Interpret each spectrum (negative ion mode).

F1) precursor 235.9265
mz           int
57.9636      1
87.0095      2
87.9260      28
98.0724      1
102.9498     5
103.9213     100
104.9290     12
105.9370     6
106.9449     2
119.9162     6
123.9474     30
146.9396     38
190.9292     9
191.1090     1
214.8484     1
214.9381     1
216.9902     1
Likely inorganic or metal-containing ion. Confidence 0.80. Observed at 16.9 min. Energy setting: 30.

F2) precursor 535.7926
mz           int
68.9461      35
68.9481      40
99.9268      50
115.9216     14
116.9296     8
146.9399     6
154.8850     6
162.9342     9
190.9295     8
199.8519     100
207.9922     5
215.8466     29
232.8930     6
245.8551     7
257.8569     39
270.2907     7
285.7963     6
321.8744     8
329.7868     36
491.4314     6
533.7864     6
Likely inorganic or metal-containing ion. Confidence 0.65. Observed at 16.9 min. Energy setting: 30.

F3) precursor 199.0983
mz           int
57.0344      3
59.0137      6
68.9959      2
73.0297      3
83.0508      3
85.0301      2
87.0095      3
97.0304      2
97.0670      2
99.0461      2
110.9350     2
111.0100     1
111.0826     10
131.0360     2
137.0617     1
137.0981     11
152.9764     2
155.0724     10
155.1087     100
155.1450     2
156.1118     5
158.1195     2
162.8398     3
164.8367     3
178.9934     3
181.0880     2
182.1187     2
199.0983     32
Best ion formula, uncertain: C10H15O4-. This spectrum alone may not be enough to confirm it. Confidence 0.68. Observed at 17.0 min. Energy setting: 30.
Structure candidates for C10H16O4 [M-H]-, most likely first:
  2-hydroxy-6-oxo-3-prop-1-en-2-ylheptanoic acid, C=C(C)C(CCC(C)=O)C(O)C(=O)O, p=0.12
  not listed, p=0.88
Assigned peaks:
  m/z 199.0983 C10H15O4- precursor
  m/z 155.1087 C9H15O2- (CO2 lost)
  m/z 155.0724 C8H11O3- (C2H4O lost)
  m/z 137.0981 C9H13O- (CH2O3 lost)
  m/z 111.0826 C7H11O- (C3H4O3 lost)
  m/z 59.0137 C2H3O2-

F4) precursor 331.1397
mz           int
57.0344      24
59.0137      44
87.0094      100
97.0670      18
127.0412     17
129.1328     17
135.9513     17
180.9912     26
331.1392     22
Best ion formula, uncertain: C15H23O8-. Confidence 0.76. Observed at 17.0 min. Energy setting: 30.
Assigned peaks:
  m/z 331.1392 C15H23O8- precursor
  m/z 97.0670 C6H9O-
  m/z 87.0094 C3H3O3-
  m/z 59.0137 C2H3O2-
  m/z 57.0344 C3H5O-

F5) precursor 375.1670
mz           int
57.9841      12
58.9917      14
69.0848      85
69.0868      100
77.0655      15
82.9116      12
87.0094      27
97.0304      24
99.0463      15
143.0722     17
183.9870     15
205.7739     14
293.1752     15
Best ion formula, uncertain: C17H27O9-. This scan alone may not settle the call. Some main peaks are unassigned, so the spectrum may be mixed. Observed at 17.0 min. Energy setting: 30.

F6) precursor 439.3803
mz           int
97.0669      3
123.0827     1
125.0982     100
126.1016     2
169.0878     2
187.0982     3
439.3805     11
Best ion formula, uncertain: C27H51O4-. Confidence 0.63. Observed at 17.1 min. Energy setting: 30.
Assigned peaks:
  m/z 439.3805 C27H51O4- precursor
  m/z 125.0982 C8H13O-

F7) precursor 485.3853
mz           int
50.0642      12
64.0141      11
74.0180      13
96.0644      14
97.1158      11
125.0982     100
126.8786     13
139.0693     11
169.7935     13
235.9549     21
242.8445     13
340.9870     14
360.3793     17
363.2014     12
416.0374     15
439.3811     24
Best ion formula, uncertain: C28H53O6-. Some main peaks are unassigned, so the spectrum may be mixed. Observed at 17.1 min. Energy setting: 30.

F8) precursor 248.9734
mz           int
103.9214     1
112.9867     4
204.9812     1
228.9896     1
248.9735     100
Likely inorganic or metal-containing ion. Confidence 0.65. Observed at 17.3 min. Energy setting: 30.

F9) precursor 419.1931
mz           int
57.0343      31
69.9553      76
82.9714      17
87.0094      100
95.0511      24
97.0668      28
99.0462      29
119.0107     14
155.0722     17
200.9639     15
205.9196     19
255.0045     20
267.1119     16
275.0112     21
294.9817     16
Best ion formula, uncertain: C19H31O10-. Confidence 0.65. Observed at 17.3 min. Energy setting: 30.
Assigned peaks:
  m/z 155.0722 C8H11O3-
  m/z 99.0462 C5H7O2-
  m/z 97.0668 C6H9O-
  m/z 95.0511 C6H7O-
  m/z 87.0094 C3H3O3-
  m/z 57.0343 C3H5O-

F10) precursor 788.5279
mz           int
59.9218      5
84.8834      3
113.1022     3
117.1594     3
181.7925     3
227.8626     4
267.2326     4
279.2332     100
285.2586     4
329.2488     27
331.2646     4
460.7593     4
C45H75NO8P-; most likely C45H76NO8P as [M-H]-. No structure assigned. This scan alone may not settle the call. Confidence 0.88. Observed at 17.3 min. Energy setting: 30.
Assigned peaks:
  m/z 329.2488 C22H33O2-
  m/z 279.2332 C18H31O2-
  m/z 267.2326 C17H31O2-

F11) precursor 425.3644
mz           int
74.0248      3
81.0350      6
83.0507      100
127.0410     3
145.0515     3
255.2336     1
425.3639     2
C26H49O4-; most likely C26H50O4 as [M-H]-. No structure assigned. Likely class: Fatty Acyls. Confidence 0.80. Observed at 17.4 min. Energy setting: 30.
Structure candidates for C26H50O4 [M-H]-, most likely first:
  6-(2-octyldodecoxy)-6-oxohexanoic acid, CCCCCCCCCCC(CCCCCCCC)COC(=O)CCCCC(=O)O, p=0.07
  6-icosan-9-yloxy-6-oxohexanoic acid, CCCCCCCCCCCC(CCCCCCCC)OC(=O)CCCCC(=O)O, p=0.04
  6-icosoxy-6-oxohexanoic acid, CCCCCCCCCCCCCCCCCCCCOC(=O)CCCCC(=O)O, p=0.03
  not listed, p=0.86
Assigned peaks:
  m/z 425.3639 C26H49O4- precursor
  m/z 83.0507 C5H7O-
  m/z 81.0350 C5H5O-

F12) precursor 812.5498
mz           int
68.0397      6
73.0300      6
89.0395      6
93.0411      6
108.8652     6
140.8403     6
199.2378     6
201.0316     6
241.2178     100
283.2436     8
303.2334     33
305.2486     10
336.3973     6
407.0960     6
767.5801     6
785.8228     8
Fragments with one fitting formula: 89.0395 C7H5-, 73.0300 C3H5O2-. Observed at 17.4 min. Energy setting: 30.

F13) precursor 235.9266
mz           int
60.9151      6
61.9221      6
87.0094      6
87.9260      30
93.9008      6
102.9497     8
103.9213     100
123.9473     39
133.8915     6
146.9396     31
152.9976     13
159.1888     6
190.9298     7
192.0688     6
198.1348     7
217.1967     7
Likely inorganic or metal-containing ion. Confidence 0.80. Observed at 17.6 min. Energy setting: 30.

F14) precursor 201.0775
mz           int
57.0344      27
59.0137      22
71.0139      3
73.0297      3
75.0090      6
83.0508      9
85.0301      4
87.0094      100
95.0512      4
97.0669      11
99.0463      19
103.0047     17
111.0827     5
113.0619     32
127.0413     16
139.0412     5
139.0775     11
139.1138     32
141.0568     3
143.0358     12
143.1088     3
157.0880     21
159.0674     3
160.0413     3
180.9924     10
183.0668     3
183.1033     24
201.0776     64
Best ion formula, uncertain: C9H13O5-. Confidence 0.85. Observed at 17.6 min. Energy setting: 30.
Assigned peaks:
  m/z 201.0776 C9H13O5- precursor
  m/z 157.0880 C8H13O3- (CO2 lost)
  m/z 143.0358 C6H7O4- (C3H6O lost)
  m/z 139.0775 C8H11O2- (CH2O3 lost)
  m/z 113.0619 C6H9O2- (C3H4O3 lost)
  m/z 103.0047 C3H3O4- (C6H10O lost)
  m/z 97.0669 C6H9O-
  m/z 87.0094 C3H3O3-
  m/z 85.0301 C4H5O2-
  m/z 83.0508 C5H7O-
  m/z 75.0090 C2H3O3-
  m/z 59.0137 C2H3O2-
  m/z 57.0344 C3H5O-

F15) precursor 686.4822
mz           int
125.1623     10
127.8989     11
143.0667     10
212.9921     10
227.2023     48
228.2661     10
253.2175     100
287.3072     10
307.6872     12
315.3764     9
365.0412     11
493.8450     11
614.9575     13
Tentative formulas, best first: C37H68NO10- (44% of fragment height). Observed at 17.7 min. Energy setting: 30.

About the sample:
Organism or sample type: Homo sapiens
Mass spectrometer: Thermo Q Exactive Orbitrap
Preparation in this study: Cells scraped, lipids extracted with methanol/MTBE/water, upper phase dried; reversed-phase C18 LC on Thermo Q Exactive Orbitrap with positive/negative polarity switching.
Extract: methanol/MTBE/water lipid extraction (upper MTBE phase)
Material: pancreatic cancer cells
Strain: MiaPaCa-2
Sample: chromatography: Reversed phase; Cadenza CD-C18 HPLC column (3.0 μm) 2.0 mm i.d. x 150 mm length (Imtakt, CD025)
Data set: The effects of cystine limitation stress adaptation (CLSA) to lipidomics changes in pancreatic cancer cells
